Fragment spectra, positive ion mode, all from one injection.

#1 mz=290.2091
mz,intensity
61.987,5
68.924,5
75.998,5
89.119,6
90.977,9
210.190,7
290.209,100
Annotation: Composition C16H29NNaO2+; not identified further. This ion alone may not settle the call. Elutes at 358 s.

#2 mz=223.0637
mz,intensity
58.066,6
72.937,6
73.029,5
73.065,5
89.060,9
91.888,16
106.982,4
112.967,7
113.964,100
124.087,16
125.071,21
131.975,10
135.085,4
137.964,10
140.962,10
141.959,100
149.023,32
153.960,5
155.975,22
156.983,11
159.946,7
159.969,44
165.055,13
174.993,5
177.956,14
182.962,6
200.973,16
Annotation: Likely inorganic or metal-containing ion. Elutes at 402 s.

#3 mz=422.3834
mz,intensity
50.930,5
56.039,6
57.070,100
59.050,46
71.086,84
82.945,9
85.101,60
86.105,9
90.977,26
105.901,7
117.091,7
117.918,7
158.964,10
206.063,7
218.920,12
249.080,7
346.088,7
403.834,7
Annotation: Likely formula C23H48O5 ([M+NH4]+, ion C23H52NO5+). A better scan would help confirm this. Elutes at 472 s.
Fragment ions: 57.070 C4H9+; 59.050 C3H7O+; 71.086 C5H11+; 85.101 C6H13+; 117.091 C6H13O2+

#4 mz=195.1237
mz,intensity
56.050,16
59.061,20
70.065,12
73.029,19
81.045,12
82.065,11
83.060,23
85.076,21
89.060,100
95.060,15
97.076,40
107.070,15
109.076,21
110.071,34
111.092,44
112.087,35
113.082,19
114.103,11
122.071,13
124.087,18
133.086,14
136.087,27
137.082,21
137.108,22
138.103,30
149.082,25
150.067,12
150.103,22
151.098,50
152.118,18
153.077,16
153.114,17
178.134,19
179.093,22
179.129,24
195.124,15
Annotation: Tentative composition C9H15N4O+. This ion alone may not settle the call. Elutes at 513 s.
Fragment ions: 56.050 C3H6N+ (C6H9N3O lost); 59.061 C2H7N2+ (C7H8N2O lost); 70.065 C4H8N+ (C5H7N3O lost); 81.045 C4H5N2+ (C5H10N2O lost); 82.065 C5H8N+ (C4H7N3O lost); 83.060 C4H7N2+ (C5H8N2O lost); 85.076 C4H9N2+ (C5H6N2O lost); 95.060 C5H7N2+ (C4H8N2O lost); 97.076 C5H9N2+ (C4H6N2O lost); 109.076 C6H9N2+ (C3H6N2O lost); 110.071 C5H8N3+ (C4H7NO lost); 111.092 C6H11N2+ (C3H4N2O lost); 112.087 C5H10N3+ (C4H5NO lost); 113.082 C4H9N4+ (C5H6O lost); 114.103 C5H12N3+ (C4H3NO lost); 122.071 C6H8N3+ (C3H7NO lost); 124.087 C6H10N3+ (C3H5NO lost); 136.087 C7H10N3+ (C2H5NO lost); 137.082 C6H9N4+ (C3H6O lost); 137.108 C8H13N2+ (CH2N2O lost); 138.103 C7H12N3+ (C2H3NO lost); 149.082 C7H9N4+ (C2H6O lost); 150.067 C7H8N3O+ (C2H7N lost); 150.103 C8H12N3+ (CH3NO lost); 151.098 C7H11N4+ (C2H4O lost); 152.118 C8H14N3+ (HNCO lost); 153.077 C6H9N4O+ (C3H6 lost); 153.114 C7H13N4+ (C2H2O lost); 179.093 C8H11N4O+ (CH4 lost); 195.124 precursor

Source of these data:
Acquired on: Q Exactive
Study design: Runs include samples, blanks and pooled QC mixes run before, during and after the sequence.
Title: Laboratory UC Berkeley Metabolomics
MassIVE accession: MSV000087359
